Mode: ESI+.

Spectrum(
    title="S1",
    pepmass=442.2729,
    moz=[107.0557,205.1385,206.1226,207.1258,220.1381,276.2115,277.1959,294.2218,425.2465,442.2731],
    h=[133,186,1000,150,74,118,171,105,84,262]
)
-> Ion formula probably C25H36N3O4+. This scan alone may not settle the call. Some main peaks are unassigned, so the spectrum may be mixed. RT = 3.4 min

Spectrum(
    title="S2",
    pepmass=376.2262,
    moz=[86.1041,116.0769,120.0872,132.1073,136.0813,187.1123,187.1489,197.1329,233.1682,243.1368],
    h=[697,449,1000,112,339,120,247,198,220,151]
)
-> Ion formula probably C20H30N3O4+. This scan alone may not settle the call. Some main peaks are unassigned, so the spectrum may be mixed. RT = 3.4 min

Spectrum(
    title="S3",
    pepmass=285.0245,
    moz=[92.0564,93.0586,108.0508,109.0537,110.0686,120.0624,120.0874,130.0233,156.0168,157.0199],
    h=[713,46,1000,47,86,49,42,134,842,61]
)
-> Ion formula probably C10H10ClN4O2S+. This scan alone may not settle the call. Some main peaks are unassigned, so the spectrum may be mixed. RT = 3.4 min

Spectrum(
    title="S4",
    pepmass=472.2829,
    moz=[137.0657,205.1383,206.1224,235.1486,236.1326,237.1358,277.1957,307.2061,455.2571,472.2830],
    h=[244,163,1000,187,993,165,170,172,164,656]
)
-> Ion formula probably C26H38N3O5+. (p = 0.64). RT = 3.4 min.
Fragment ions: 235.1486 = C18H19+; 277.1957 = C21H25+; 455.2571 = C26H35N2O5+ loss of NH3; 472.2830 = C26H38N3O5+ (precursor)
Structure candidates for C26H37N3O5 [M+H]+, most likely first: COc1cc(CCC(=O)NCCCN(CCCCN)C(=O)CCc2ccc(O)cc2)ccc1O (in silico), p=0.07; COc1cc(CCC(=O)NCCCCNCCCNC(=O)CCc2ccc(O)cc2)ccc1O (in silico), p=0.03; none of these, p=0.90

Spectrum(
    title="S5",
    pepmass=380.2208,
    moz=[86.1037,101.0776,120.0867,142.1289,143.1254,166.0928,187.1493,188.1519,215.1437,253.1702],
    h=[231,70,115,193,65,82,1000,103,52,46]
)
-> C19H30N3O5+; most likely C19H29N3O5 as [M+H]+. No structure assigned. Class: Polypeptides. (p = 0.92). RT = 3.5 min.
Fragment ions: 187.1493 = C14H19+; 215.1437 = C15H19O+; 253.1702 = C17H21N2+
Structure candidates for C19H29N3O5 [M+H]+, most likely first: Thr-Leu-Phe, CC(C)CC(NC(=O)C(N)C(C)O)C(=O)NC(Cc1ccccc1)C(=O)O, p=0.12; Thr-Ile-Phe, CCC(C)C(NC(=O)C(N)C(C)O)C(=O)NC(Cc1ccccc1)C(=O)O, p=0.11; none of these, p=0.77

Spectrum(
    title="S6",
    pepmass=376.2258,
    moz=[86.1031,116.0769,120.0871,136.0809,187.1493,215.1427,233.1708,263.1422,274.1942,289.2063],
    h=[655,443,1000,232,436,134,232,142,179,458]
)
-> Ion formula probably C20H30N3O4+. This scan alone may not settle the call. Some main peaks are unassigned, so the spectrum may be mixed. RT = 3.5 min

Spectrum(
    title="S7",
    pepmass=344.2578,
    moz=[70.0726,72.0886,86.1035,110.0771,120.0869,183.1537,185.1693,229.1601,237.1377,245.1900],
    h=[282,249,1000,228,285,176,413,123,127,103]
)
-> C17H34N3O4+; most likely C17H33N3O4 as [M+H]+. No structure assigned. Some main peaks are unassigned, so the spectrum may be mixed. RT = 3.5 min

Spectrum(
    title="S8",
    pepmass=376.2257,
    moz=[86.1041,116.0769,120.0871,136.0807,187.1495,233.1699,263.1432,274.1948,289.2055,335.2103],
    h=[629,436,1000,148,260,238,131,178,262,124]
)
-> Ion formula probably C20H30N3O4+. This scan alone may not settle the call. Some main peaks are unassigned, so the spectrum may be mixed. RT = 3.5 min

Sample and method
Organism or sample type: Mus musculus
Instrument: impact
Method: LC-MS C18 positive ESI, maXis Impact
Time: day 10 post-infection
Treatment: Trypanosoma cruzi infection (CL+Luc)
Health: Chagas disease (infected)
Extract: 50% methanol
Latitude and longitude as deposited: 32.84 N, 117.26 W
Infection phase: post
Material: feces
Keywords: Chagas, fecal, Trypanosoma cruzi
